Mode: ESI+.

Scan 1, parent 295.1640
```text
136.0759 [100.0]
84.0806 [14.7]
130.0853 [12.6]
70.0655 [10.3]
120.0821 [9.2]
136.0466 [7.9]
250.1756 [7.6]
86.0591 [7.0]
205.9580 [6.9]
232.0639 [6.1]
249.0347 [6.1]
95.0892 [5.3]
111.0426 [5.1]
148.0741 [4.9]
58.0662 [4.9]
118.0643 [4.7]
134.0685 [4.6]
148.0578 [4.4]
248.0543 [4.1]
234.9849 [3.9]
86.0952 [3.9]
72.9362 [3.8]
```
Ion formula probably C15H23N2O4+. Class: Carboxylic acids and derivatives.
Assigned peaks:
m/z 136.0759 C8H10NO+
m/z 130.0853 C6H12NO2+
m/z 118.0643 C8H8N+
m/z 86.0591 C4H8NO+
m/z 84.0806 C5H10N+
m/z 70.0655 C4H8N+

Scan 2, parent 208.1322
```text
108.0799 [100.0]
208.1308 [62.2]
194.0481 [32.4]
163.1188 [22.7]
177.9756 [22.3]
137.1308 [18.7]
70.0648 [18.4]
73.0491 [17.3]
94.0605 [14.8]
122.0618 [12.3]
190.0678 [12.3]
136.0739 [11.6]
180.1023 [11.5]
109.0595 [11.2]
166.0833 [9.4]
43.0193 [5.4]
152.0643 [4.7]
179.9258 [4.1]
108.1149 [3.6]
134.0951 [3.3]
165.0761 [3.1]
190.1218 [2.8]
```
By mass alone: 108.0799 C7H10N+, 70.0648 C4H8N+. Commonly read as 70.0648 (proline immonium), though other structures fit. No formula scored well. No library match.

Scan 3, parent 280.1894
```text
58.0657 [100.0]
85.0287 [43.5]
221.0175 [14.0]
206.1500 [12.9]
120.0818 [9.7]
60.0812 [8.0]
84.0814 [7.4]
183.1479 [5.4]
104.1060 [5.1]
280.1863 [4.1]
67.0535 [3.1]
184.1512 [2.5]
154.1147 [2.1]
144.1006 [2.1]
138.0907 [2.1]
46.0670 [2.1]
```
By mass alone: 85.0287 C4H5O2+, 60.0812 C3H10N+, 58.0657 C3H8N+. Commonly read as 85.0287 (the acylcarnitine marker), though other structures fit. Candidate ion formulas, none certain: C16H26NO3+ (score 0.42, explains 48%). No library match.

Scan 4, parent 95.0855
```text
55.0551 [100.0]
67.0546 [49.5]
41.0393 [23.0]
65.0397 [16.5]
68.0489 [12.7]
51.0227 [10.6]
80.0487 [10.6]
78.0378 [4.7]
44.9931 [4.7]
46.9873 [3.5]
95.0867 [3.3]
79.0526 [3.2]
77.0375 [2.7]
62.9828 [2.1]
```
Composition C7H11+; not identified further. A better scan would help confirm this.

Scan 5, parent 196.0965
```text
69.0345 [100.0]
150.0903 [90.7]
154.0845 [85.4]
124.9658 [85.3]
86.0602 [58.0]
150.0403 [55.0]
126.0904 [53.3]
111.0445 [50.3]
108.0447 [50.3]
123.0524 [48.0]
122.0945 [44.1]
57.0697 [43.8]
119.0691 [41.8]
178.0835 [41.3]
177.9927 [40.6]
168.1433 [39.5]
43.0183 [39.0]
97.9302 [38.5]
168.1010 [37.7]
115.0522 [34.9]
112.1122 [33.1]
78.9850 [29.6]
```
Composition C10H14NO3+; not identified further.

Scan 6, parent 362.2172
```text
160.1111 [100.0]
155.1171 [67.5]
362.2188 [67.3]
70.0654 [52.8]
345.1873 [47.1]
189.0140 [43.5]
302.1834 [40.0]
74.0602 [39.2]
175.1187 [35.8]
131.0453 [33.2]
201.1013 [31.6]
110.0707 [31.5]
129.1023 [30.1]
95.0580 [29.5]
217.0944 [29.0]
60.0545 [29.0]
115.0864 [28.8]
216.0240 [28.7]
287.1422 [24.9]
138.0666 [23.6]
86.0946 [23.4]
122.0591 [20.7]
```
By mass alone: 160.1111 C11H14N+, 129.1023 C6H13N2O+, 115.0864 C5H11N2O+, 110.0707 C5H8N3+, 74.0602 C3H8NO+, 70.0654 C4H8N+. Commonly read as 110.0707 (histidine immonium), 70.0654 (proline immonium), though other structures fit. Candidate ion formulas, none certain: C18H28N5O3+ (score 0.08, explains 58%). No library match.

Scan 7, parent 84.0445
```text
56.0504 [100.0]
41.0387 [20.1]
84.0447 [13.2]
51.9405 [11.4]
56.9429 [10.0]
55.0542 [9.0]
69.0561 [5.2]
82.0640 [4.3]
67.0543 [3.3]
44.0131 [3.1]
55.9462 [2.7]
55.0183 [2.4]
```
Ion formula probably C4H6NO+. This spectrum alone may not be enough to confirm it.
Assigned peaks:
m/z 84.0447 C4H6NO+ precursor
m/z 56.0504 C3H6N+ (loss of CO)
m/z 41.0387 C3H5+ (loss of HNCO)

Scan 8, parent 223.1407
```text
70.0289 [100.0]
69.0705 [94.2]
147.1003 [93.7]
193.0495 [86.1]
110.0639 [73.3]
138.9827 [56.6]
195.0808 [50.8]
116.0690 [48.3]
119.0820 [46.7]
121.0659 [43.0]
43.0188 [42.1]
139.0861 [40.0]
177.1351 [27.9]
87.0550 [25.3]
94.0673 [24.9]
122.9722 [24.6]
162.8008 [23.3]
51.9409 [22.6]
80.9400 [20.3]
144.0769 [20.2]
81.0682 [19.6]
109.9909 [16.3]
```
Mass differences fit CH2O2 to 177.1351. By mass alone: 87.0550 C3H7N2O+, 70.0289 C3H4NO+. No formula scored well. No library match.

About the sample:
Species: Homo sapiens
Mass spectrometer: 6545 Q-TOF LC/MS
Title: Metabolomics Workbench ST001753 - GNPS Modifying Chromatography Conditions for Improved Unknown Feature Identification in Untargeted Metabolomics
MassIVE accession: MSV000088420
